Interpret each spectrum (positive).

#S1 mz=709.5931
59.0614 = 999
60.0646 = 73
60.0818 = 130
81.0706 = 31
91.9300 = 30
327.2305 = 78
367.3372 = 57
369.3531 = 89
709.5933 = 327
The ion is C48H78NaO2+. This ion alone may not settle the call. Much of the strong signal is not assigned to this ion. tR 16.9 min.

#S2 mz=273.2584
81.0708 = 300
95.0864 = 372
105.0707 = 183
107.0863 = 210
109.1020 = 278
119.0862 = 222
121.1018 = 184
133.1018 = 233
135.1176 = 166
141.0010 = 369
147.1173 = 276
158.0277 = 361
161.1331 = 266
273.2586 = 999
Tentative composition C20H33+. Confidence 0.74. tR 16.9 min.

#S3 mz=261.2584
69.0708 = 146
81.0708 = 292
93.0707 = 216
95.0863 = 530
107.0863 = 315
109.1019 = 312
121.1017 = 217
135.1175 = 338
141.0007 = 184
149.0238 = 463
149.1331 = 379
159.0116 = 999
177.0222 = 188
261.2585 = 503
Tentative composition C19H33+. Confidence 0.76. tR 17.0 min.

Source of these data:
Organism or sample type: Homo sapiens
Acquired on: Q-Exactive
Preparation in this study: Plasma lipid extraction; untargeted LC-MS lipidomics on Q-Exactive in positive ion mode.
Method: positive mode LC-MS, Q-Exactive
Material: plasma
Clinical group: normal control
Data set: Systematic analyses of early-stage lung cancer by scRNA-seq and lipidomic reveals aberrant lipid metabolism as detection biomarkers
